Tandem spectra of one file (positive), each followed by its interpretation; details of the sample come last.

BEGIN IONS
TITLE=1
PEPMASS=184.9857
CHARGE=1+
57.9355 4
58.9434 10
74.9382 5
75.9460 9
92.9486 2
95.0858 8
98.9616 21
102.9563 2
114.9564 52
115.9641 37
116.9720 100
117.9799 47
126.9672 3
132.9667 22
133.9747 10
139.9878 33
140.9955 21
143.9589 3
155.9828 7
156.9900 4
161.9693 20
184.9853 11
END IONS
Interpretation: Likely inorganic or metal-containing ion. Estimated probability 0.80. Elutes at 524 s.

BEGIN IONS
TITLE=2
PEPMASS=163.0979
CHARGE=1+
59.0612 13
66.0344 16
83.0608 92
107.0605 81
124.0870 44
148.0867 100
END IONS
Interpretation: The ion is C8H11N4+. Estimated probability 0.96. Elutes at 526 s.
Annotated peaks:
124.0870 C6H10N3+
107.0605 C6H7N2+
83.0608 C4H7N2+
66.0344 C4H4N+
59.0612 C2H7N2+

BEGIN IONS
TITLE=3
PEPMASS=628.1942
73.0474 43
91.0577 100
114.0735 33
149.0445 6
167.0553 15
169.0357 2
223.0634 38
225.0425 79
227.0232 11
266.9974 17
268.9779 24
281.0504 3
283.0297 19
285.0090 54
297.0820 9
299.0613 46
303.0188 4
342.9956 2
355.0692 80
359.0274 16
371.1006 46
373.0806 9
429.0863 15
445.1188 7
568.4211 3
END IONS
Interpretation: Likely siloxane background ion. Estimated probability 0.95. Elutes at 534 s.

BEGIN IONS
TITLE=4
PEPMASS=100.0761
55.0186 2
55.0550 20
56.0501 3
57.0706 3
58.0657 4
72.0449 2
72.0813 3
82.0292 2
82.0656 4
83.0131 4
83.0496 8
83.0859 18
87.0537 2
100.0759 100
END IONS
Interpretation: Ion C5H10NO+, likely [M+H]+ of C5H9NO; structure open. Estimated probability 0.71. Elutes at 517 s.
Annotated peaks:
100.0759 precursor
83.0496 C5H7O+
82.0656 C5H8N+
72.0813 C4H10N+
72.0449 C3H6NO+
58.0657 C3H8N+
57.0706 C4H9+
56.0501 C3H6N+
55.0550 C4H7+
55.0186 C3H3O+

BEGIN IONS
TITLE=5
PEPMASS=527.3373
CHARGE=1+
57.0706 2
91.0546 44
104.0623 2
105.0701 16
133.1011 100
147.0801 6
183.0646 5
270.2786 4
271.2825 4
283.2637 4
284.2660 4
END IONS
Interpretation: Best ion formula, uncertain: C32H47O6+. Estimated probability 0.78. Elutes at 529 s.
Annotated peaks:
283.2637 C18H35O2+
183.0646 C9H11O4+
147.0801 C10H11O+
133.1011 C10H13+
105.0701 C8H9+
91.0546 C7H7+

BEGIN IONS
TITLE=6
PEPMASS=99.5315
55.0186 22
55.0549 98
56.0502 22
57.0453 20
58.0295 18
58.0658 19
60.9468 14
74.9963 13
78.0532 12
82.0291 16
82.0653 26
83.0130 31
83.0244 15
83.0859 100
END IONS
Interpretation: Unknown. Elutes at 518 s.

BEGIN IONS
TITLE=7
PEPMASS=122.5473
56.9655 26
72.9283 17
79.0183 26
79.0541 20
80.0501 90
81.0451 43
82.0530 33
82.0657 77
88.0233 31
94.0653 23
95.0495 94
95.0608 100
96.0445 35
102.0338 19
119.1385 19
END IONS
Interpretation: Not annotated. Elutes at 534 s.

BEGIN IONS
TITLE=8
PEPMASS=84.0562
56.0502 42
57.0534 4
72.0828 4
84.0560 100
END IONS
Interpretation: Best ion formula, uncertain: C3H6N3+. A better scan would help confirm this. Elutes at 524 s.

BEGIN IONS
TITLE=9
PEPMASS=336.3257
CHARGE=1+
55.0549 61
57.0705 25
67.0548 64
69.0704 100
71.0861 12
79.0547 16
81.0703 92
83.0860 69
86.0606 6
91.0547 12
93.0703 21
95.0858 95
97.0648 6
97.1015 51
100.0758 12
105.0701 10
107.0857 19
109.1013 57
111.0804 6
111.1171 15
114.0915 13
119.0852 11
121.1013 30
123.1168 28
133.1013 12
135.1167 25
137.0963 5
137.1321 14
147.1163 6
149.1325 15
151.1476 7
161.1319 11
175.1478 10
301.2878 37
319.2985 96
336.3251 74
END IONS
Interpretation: A weak lead: FA 22:2 amide, C22H41NO, [M+H]+. Estimated probability 0.53. Elutes at 519 s.
Annotated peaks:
336.3251 precursor
319.2985 C22H39O+
301.2878 C22H37+
175.1478 C13H19+
161.1319 C12H17+
151.1476 C11H19+
149.1325 C11H17+
147.1163 C11H15+
137.1321 C10H17+
137.0963 C9H13O+
135.1167 C10H15+
133.1013 C10H13+
123.1168 C9H15+
121.1013 C9H13+
119.0852 C9H11+
114.0915 C6H12NO+
111.1171 C8H15+
111.0804 C7H11O+
109.1013 C8H13+
107.0857 C8H11+
105.0701 C8H9+
100.0758 C5H10NO+
97.1015 C7H13+
97.0648 C6H9O+
95.0858 C7H11+
93.0703 C7H9+
91.0547 C7H7+
86.0606 C4H8NO+
83.0860 C6H11+
81.0703 C6H9+
79.0547 C6H7+
71.0861 C5H11+
69.0704 C5H9+
67.0548 C5H7+
57.0705 C4H9+
55.0549 C4H7+

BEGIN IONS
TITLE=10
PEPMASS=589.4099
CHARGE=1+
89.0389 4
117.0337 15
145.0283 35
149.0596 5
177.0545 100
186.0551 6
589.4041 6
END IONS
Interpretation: Best ion formula, uncertain: C35H57O7+. Estimated probability 0.80. Elutes at 523 s.
Annotated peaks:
589.4041 precursor
177.0545 C10H9O3+
149.0596 C9H9O2+
145.0283 C9H5O2+
117.0337 C8H5O+
89.0389 C7H5+

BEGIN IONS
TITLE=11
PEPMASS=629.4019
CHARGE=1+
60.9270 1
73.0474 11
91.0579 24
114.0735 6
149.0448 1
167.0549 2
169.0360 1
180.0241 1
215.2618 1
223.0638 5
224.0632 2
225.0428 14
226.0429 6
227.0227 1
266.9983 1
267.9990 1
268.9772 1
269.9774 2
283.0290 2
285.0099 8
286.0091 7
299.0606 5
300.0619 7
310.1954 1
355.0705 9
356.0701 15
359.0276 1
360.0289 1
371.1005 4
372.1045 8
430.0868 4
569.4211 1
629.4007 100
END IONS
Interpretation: The ion is C35H58NaO8+. Another ion of the same compound would help confirm this. Elutes at 534 s.

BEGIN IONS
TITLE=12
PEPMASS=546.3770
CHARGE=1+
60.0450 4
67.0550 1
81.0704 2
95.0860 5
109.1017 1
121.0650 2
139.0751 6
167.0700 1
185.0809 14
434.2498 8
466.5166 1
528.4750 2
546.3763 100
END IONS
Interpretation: Small ions: 109.1017 C8H13+, 95.0860 C7H11+, 81.0704 C6H9+, 67.0550 C5H7+, 60.0450 C2H6NO+. Elutes at 532 s.

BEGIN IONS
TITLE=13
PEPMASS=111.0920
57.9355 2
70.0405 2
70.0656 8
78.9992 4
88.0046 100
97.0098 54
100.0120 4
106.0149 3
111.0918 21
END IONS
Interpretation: The ion is C6H11N2+. A better scan would help confirm this. Much of the strong signal is not assigned to this ion. Elutes at 521 s.

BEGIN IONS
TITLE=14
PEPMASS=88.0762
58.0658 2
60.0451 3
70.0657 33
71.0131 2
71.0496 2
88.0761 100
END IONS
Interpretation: Ion C4H10NO+, likely [M+H]+ of C4H9NO; structure open. Estimated probability 0.79. Elutes at 529 s.
Annotated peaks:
88.0761 precursor
71.0496 C4H7O+
70.0657 C4H8N+
60.0451 C2H6NO+
58.0658 C3H8N+
Ranked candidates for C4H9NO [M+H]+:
0.06 2-methylazetidin-2-ol, CC1(O)CCN1
0.05 3-aminobut-3-en-2-ol, C=C(N)C(C)O
0.03 1-imino-2-methylpropan-2-ol, CC(C)(O)C=N
0.86 something else

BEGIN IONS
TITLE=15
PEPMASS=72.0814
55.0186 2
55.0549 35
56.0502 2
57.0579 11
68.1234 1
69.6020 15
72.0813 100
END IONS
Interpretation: Best ion formula, uncertain: C4H10N+. Estimated probability 0.87. Elutes at 533 s.
Annotated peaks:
72.0813 precursor
56.0502 C3H6N+
55.0549 C4H7+

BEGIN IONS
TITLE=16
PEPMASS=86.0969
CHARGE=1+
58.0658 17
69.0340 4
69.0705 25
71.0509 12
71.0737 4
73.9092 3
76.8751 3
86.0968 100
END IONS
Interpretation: Ion C5H12N+, likely [M+H]+ of C5H11N; structure open. Estimated probability 0.75. Elutes at 519 s.
Annotated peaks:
86.0968 precursor
69.0705 C5H9+
58.0658 C3H8N+
Ranked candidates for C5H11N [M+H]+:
0.18 2-ethyl-3-methylaziridine, CCC1NC1C
0.13 2-ethyl-2-methylaziridine, CCC1(C)CN1
0.12 Piperidine, C1CCNCC1
0.09 3-methylbut-3-en-2-amine, C=C(C)C(C)N
0.08 3-methylbut-1-en-1-amine, CC(C)C=CN
0.40 something else

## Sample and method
Acquired on: Q Exactive Plus
Extract: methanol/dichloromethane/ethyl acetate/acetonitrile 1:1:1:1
Material: backyard soil
Method: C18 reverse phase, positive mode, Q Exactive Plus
State: PA
Setting: city: Hummelstown
Data set: Universtiy of Oklahoma USA soils 2019
Accession: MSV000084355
